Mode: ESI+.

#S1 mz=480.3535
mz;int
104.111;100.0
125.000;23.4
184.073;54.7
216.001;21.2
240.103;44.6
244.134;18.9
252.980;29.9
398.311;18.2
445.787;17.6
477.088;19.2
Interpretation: Best ion formula, uncertain: C24H51NO6P+. A better scan would help confirm this. Retention 373 s.

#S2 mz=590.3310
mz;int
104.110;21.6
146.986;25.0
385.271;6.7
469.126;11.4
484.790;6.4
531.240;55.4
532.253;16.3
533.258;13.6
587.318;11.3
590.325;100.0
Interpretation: Best ion formula, uncertain: C30H50NNaO7P+. This ion alone may not settle the call. Retention 344 s.

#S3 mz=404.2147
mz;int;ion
105.072;100.0;C8H9+
106.075;14.6;
121.068;29.0;
121.095;8.3;
267.125;62.4;C14H19O5+
268.133;7.4;C17H18NO2+
285.108;9.3;
330.996;8.9;
387.182;48.4;C22H27O6+ loss of NH3
388.189;28.8;
Interpretation: Likely formula C22H26O6 ([M+NH4]+, ion C22H30NO6+). Retention 280 s.
Candidates for C22H26O6 [M+NH4]+, with the chance of each: 35% Cc1ccc(C2OC3COC(c4ccc(C)cc4)OC3C(C(O)CO)O2)cc1; 5% Cc1ccc(C2OCC(C3OC(c4ccc(C)cc4)OC3C(O)CO)O2)cc1; 4% Cc1ccc(C2OCC(C(O)C(O)C3COC(c4ccc(C)cc4)O3)O2)cc1; 4% CC1(c2ccccc2)OC2COC(C)(c3ccccc3)OC2C(C(O)CO)O1; 52% not listed

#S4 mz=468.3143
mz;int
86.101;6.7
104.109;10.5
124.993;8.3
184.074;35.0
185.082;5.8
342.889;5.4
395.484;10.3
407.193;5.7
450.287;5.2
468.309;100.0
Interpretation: Composition C22H47NO7P+; not identified further. Retention 324 s.

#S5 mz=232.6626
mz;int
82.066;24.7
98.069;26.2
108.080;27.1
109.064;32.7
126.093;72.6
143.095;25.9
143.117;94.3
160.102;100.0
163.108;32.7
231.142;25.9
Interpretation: No confident formula. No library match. Retention 151 s.

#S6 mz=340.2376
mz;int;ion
99.046;100.0;C5H7O2+
100.050;15.2;
117.092;52.9;C6H13O2+
233.113;10.5;
233.140;23.5;
237.112;11.8;
288.076;10.1;
304.956;8.7;
323.205;69.5;C15H31O7+ loss of NH3
324.216;26.1;
Interpretation: Likely formula C15H30O7 ([M+NH4]+, ion C15H34NO7+). Likely class: Carboxylic acids and derivatives. Retention 211 s.
Candidates for C15H30O7 [M+NH4]+, with the chance of each: 20% CCOCCOCCOCCC(=O)OCCOCCOCC (in silico); 80% not listed

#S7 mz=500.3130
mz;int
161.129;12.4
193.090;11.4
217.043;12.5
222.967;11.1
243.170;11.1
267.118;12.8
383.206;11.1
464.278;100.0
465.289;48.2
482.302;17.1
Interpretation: Composition C26H46NO6S+; not identified further. A better scan would help confirm this. Some main peaks are unassigned, so the spectrum may be mixed. Retention 265 s.

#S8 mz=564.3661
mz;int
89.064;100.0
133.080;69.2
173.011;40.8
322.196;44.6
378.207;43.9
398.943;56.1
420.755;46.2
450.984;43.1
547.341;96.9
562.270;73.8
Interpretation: Composition C24H54NO13+; not identified further. A better scan would help confirm this. Some main peaks are unassigned, so the spectrum may be mixed. Retention 175 s.

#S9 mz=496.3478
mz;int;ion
98.983;8.9;
104.110;49.6;
124.996;6.0;
166.073;6.2;
184.074;100.0;C5H15NO4P+
185.078;14.1;
301.137;6.0;
313.276;8.9;C19H37O3+
449.314;6.2;
478.321;9.7;
Interpretation: Composition C24H51NO7P+; not identified further. Likely class: Glycerophospholipids. A better scan would help confirm this. Retention 364 s.

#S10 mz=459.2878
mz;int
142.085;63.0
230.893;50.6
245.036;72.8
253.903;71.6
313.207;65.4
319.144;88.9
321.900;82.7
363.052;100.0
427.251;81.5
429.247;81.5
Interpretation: Composition C20H43O11+; not identified further. A better scan would help confirm this. Retention 164 s.

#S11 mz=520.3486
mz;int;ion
104.110;37.6;
163.015;2.5;
167.072;3.0;
184.075;100.0;
185.079;3.8;
186.082;3.4;
258.115;5.9;C15H16NO3+
337.276;2.7;
502.336;8.3;C26H49NO6P+ loss of H2O
503.327;3.6;
Interpretation: Likely formula C26H50NO7P ([M+H]+, ion C26H51NO7P+). Likely class: Glycerophospholipids. Retention 346 s.

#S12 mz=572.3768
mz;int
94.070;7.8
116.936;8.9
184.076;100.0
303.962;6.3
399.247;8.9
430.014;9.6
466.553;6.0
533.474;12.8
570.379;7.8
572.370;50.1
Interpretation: Likely formula C30H54NO7P ([M+H]+, ion C30H55NO7P+). A better scan would help confirm this. Retention 368 s.

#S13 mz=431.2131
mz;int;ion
111.048;9.1;
133.067;100.0;C9H9O+
134.070;19.0;
147.062;10.6;
209.010;9.3;C9H5O6+
243.103;9.3;C15H15O3+
279.134;8.4;
297.136;86.1;C15H21O6+
298.143;21.5;
390.128;9.7;
Interpretation: Best ion formula, uncertain: C24H31O7+. Retention 291 s.

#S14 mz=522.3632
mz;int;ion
95.085;7.1;C7H11+
105.104;5.2;
157.047;5.9;
175.949;7.3;
184.073;100.0;C5H15NO4P+
185.078;8.2;
258.110;5.0;C8H21NO6P+
418.927;6.2;
501.020;5.6;
522.356;57.9;C26H53NO7P+ precursor
Interpretation: Best ion formula, uncertain: C26H53NO7P+. Likely class: Glycerophospholipids. Retention 365 s.

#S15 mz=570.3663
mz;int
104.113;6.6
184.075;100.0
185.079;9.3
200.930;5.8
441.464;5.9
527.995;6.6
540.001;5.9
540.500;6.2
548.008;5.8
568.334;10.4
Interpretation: Likely formula C30H52NO7P ([M+H]+, ion C30H53NO7P+). Likely class: Glycerophospholipids. A better scan would help confirm this. Retention 349 s.

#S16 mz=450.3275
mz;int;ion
279.124;7.8;C15H19O5+
321.262;9.3;
322.279;8.7;
393.082;42.6;
414.300;100.0;C26H40NO3+ loss of 2 H2O
415.302;35.7;
416.310;9.8;
432.312;41.2;C26H42NO4+ loss of H2O
433.305;11.7;
433.334;13.1;
Interpretation: Likely formula C26H43NO5 ([M+H]+, ion C26H44NO5+). Likely class: Steroids and steroid derivatives. Retention 285 s.
Candidates for C26H43NO5 [M+H]+, with the chance of each: 30% glycodeoxycholic acid, CC(CCC(=O)NCC(=O)O)C1CCC2C3CCC4CC(O)CCC4(C)C3CC(O)C12C; 4% Glycohyodeoxycholic acid, CC(CCC(=O)NCC(=O)O)C1CCC2C3CC(O)C4CC(O)CCC4(C)C3CCC12C; 66% not listed

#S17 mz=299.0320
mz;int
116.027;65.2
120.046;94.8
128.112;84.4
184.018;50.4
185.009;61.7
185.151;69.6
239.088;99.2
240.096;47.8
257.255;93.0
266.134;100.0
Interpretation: Best ion formula, uncertain: C10H11N4O3S2+. A better scan would help confirm this. Retention 159 s.

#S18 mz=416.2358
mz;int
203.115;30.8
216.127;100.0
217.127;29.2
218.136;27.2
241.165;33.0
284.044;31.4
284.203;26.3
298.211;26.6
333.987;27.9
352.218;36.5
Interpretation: Best ion formula, uncertain: C20H34NO8+. A better scan would help confirm this. Retention 151 s.

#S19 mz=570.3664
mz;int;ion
98.973;5.1;
104.108;24.3;C5H14NO+
123.044;5.0;C7H7O2+
166.062;8.8;C5H13NO3P+
184.073;100.0;C5H15NO4P+
258.113;7.7;
313.285;7.1;
552.353;9.1;C30H51NO6P+ loss of H2O
553.361;7.6;
568.378;6.7;
Interpretation: Likely formula C30H52NO7P ([M+H]+, ion C30H53NO7P+). Likely class: Glycerophospholipids. A better scan would help confirm this. Retention 354 s.

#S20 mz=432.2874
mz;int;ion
87.042;7.2;
133.088;33.1;C6H13O3+ (*CCOCCOCCO)
177.116;11.5;
218.111;5.1;
221.142;6.6;
354.813;5.0;
371.235;6.0;
415.252;100.0;C18H39O10+ loss of NH3
416.259;14.4;
432.283;45.7;C18H42NO10+ precursor
Interpretation: Likely Nonaethylene glycol, OCCOCCOCCOCCOCCOCCOCCOCCOCCO (C18H38O10, [M+NH4]+). Likely class: Organooxygen compounds. Retention 157 s.
Candidates for C18H38O10 [M+NH4]+, with the chance of each: 83% Nonaethylene glycol, OCCOCCOCCOCCOCCOCCOCCOCCOCCO; 17% not listed

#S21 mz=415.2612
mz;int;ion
89.061;40.8;C4H9O2+ (*CCOCCO)
133.088;90.1;C6H13O3+ (*CCOCCOCCO)
134.089;7.0;
177.114;100.0;C8H17O4+ (*CCOCCOCCOCCO)
178.113;6.1;
221.139;27.1;C10H21O5+ (*CCOCCOCCOCCOCCO)
309.191;9.3;C14H29O7+ (*CCOCCOCCOCCOCCOCCOCCO)
327.201;10.3;C14H31O8+ (*OCCOCCOCCOCCOCCOCCOCCO)
371.237;12.8;
372.224;8.2;
Interpretation: Likely Nonaethylene glycol, OCCOCCOCCOCCOCCOCCOCCOCCOCCO (C18H38O10, [M+H]+). Likely class: Organooxygen compounds. Retention 154 s.
Candidates for C18H38O10 [M+H]+, with the chance of each: 82% Nonaethylene glycol, OCCOCCOCCOCCOCCOCCOCCOCCOCCO; 18% not listed

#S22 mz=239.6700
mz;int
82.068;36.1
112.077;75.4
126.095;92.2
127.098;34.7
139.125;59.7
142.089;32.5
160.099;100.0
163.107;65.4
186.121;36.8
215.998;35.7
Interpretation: No confident formula. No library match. Retention 165 s.

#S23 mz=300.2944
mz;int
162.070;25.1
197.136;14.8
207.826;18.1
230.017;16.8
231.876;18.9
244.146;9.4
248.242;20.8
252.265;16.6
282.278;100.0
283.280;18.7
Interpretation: Tentatively the lipid SPB 18:1;O2 (C18H37NO2, [M+H]+). Some main peaks are unassigned, so the spectrum may be mixed. Retention 313 s.

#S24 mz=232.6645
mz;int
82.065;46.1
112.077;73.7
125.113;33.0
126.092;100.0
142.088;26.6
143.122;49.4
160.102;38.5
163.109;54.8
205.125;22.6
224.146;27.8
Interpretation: No confident formula. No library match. Retention 152 s.

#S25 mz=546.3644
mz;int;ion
184.072;100.0;C5H15NO4P+
321.219;4.5;C16H34O4P+
371.903;6.3;
436.975;5.7;
475.060;6.0;
482.937;4.8;
484.234;5.6;
528.355;6.0;
543.279;5.0;
544.337;5.1;
Interpretation: Best ion formula, uncertain: C28H53NO7P+. Likely class: Glycerophospholipids. Retention 354 s.

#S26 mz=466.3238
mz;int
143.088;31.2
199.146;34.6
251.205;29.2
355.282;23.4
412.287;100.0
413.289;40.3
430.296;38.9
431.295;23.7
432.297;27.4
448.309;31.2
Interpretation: [M+H]+ of C26H43NO6; a weak lead is glycocholic acid, CC(CCC(=O)NCC(=O)O)C1CCC2C3C(O)CC4CC(O)CCC4(C)C3CC(O)C12C or something close to it. Retention 254 s.

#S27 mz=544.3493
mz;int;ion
184.075;100.0;
185.078;8.6;
258.108;2.4;
376.931;2.3;
507.517;2.8;
526.327;8.9;C28H49NO6P+ loss of H2O
526.376;2.6;
527.358;2.4;
Interpretation: Probably LPC 20:4, C28H50NO7P, as [M+H]+. A better scan would help confirm this. Retention 340 s.

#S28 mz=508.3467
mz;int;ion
80.950;5.0;
104.108;11.6;C5H14NO+
124.119;3.9;
184.074;51.3;C5H15NO4P+
186.132;7.1;
193.077;6.5;
453.526;4.4;
488.145;4.5;
505.268;5.5;
508.339;100.0;C25H51NO7P+ precursor
Interpretation: Probably LPC 17:1, C25H50NO7P, as [M+H]+. Retention 352 s.

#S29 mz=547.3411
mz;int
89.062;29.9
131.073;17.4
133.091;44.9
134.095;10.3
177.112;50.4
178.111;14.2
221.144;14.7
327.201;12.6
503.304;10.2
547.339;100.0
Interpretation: Best ion formula, uncertain: C24H51O13+. This ion alone may not settle the call. Retention 174 s.

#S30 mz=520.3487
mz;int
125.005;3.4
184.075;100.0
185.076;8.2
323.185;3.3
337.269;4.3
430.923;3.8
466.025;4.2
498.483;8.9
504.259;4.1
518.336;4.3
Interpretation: Likely formula C26H50NO7P ([M+H]+, ion C26H51NO7P+). Likely class: Glycerophospholipids. A better scan would help confirm this. Retention 340 s.

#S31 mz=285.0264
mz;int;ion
83.087;2.6;
92.051;3.9;
108.045;8.0;C6H6NO+
110.059;2.4;
125.112;2.4;
130.021;3.1;
156.013;100.0;C6H6NO2S+ (*S(=O)(=O)c1ccc(N)cc1)
157.010;3.0;
267.268;2.1;
Interpretation: Likely Sulfachloropyridazine, Nc1ccc(S(=O)(=O)Nc2ccc(Cl)nn2)cc1 (C10H9ClN4O2S, [M+H]+). Likely class: Benzene and substituted derivatives. Retention 157 s.
Candidates for C10H9ClN4O2S [M+H]+, with the chance of each: 88% Sulfachloropyridazine, Nc1ccc(S(=O)(=O)Nc2ccc(Cl)nn2)cc1; 4% Sulfaclozine, Nc1ccc(S(=O)(=O)Nc2cncc(Cl)n2)cc1; 8% not listed

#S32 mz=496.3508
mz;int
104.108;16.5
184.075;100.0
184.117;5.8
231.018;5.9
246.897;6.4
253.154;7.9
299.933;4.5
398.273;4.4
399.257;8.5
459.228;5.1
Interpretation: Small ions: 104.108 C5H14NO+. Possible markers: 104.108 (choline). Formula candidates: C24H50NO9+ (69% of fragment height). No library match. Retention 356 s.

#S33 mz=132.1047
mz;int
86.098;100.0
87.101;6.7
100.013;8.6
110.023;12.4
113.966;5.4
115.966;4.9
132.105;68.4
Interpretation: Mass differences fit CH2O2 to 86.098. Small ions: 86.098 C5H12N+. Possible markers: 86.098 (leucine or isoleucine immonium). No confident formula. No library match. Retention 387 s.

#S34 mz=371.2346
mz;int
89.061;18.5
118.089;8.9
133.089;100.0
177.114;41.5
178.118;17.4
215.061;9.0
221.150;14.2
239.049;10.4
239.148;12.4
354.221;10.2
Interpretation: Composition C16H35O9+; not identified further. A better scan would help confirm this. Retention 148 s.

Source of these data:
Sample origin: Homo sapiens
Instrument: maXis
Preparation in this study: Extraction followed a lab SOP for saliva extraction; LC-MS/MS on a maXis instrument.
Study design: Cultures of human cells and their media were analysed by LC-MS on a maXis instrument.
Method: maXis
Material: cell culture
Title: Human cell cultures
Accession: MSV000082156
